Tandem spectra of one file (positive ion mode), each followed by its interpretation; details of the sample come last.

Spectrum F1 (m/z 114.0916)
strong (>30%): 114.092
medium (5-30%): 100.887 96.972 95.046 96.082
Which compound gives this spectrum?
Likely formula C6H11NO ([M+H]+, ion C6H12NO+). Retention 2.0 min.

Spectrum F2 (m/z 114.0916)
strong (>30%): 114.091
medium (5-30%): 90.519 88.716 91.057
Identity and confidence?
Composition C6H12NO+; not identified further. This scan alone may not settle the call. Retention 2.0 min.

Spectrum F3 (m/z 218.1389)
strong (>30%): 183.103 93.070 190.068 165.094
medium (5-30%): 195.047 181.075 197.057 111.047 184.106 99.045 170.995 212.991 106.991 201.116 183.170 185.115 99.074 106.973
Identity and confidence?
Composition C10H20NO4+; not identified further. Some main peaks are unassigned, so the spectrum may be mixed. Retention 2.1 min.

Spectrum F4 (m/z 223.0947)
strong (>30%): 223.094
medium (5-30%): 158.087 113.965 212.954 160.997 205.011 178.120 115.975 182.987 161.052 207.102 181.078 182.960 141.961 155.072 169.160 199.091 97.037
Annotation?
Tentative composition C10H16NaO4+. Another ion of the same compound would help confirm this. Some main peaks are unassigned, so the spectrum may be mixed. Retention 2.2 min.

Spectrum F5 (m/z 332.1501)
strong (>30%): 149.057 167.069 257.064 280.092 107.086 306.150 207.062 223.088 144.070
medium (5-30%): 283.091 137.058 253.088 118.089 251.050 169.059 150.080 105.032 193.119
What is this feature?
Tentative composition C18H22NO5+. This scan alone may not settle the call. Some main peaks are unassigned, so the spectrum may be mixed. Retention 2.2 min.

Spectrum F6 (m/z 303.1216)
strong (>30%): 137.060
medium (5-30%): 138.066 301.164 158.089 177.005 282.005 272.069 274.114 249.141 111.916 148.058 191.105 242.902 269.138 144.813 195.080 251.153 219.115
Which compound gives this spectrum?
Tentative composition C17H19O5+. This scan alone may not settle the call. Retention 2.3 min.
Annotated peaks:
- m/z 195.080 C14H11O+
- m/z 137.060 C8H9O2+

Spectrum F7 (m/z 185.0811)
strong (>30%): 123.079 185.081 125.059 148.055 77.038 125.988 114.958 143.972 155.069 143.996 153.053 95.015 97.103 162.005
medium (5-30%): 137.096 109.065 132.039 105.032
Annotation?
Composition C9H13O4+; not identified further. This scan alone may not settle the call. Retention 2.3 min.

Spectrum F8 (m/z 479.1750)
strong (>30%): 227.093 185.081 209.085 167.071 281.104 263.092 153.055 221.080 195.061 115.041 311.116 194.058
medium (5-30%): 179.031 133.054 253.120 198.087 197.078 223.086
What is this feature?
Tentative composition C20H31O13+. Retention 2.4 min.

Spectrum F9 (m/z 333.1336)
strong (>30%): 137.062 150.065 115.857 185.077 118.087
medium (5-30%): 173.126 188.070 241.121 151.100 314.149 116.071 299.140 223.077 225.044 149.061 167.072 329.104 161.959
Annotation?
Tentative composition C18H21O6+. This scan alone may not settle the call. Some main peaks are unassigned, so the spectrum may be mixed. Retention 2.4 min.

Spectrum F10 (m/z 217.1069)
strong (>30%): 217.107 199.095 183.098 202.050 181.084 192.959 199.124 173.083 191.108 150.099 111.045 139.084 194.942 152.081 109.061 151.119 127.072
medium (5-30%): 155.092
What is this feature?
Tentative composition C10H17O5+. This scan alone may not settle the call. Some main peaks are unassigned, so the spectrum may be mixed. Retention 2.4 min.

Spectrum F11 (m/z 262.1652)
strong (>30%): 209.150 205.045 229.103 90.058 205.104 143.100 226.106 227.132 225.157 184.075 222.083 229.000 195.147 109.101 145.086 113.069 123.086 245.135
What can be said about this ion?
Small ions: 145.086 C7H13O3+, 109.101 C8H13+. Formula: undetermined. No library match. Retention 2.4 min.

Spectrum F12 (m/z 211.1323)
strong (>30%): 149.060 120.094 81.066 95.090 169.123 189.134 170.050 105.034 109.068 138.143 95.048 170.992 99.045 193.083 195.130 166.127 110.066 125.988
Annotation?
Composition C12H19O3+; not identified further. This scan alone may not settle the call. Some main peaks are unassigned, so the spectrum may be mixed. Retention 2.5 min.

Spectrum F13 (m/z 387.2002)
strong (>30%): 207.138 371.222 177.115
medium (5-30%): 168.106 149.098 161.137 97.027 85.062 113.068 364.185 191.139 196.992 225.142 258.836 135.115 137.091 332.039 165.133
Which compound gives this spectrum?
Tentative composition C19H31O8+. This scan alone may not settle the call. Some main peaks are unassigned, so the spectrum may be mixed. Retention 2.5 min.

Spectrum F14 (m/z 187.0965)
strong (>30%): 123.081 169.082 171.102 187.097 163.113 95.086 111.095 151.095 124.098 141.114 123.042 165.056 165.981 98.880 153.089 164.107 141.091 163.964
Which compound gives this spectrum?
Tentative composition C9H15O4+. Some main peaks are unassigned, so the spectrum may be mixed. Retention 2.5 min.

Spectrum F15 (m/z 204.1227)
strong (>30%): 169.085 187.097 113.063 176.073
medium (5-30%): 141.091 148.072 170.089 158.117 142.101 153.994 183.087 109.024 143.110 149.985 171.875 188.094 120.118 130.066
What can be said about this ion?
Tentative composition C9H18NO4+. Retention 2.5 min.

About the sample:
Organism or sample type: Homo sapiens
Mass spectrometer: maXis
Sample metadata: material: skin swab; clinical group: healthy; extract: ethanol-water (1:1); method: C18 reverse phase, ESI positive, maXis
Data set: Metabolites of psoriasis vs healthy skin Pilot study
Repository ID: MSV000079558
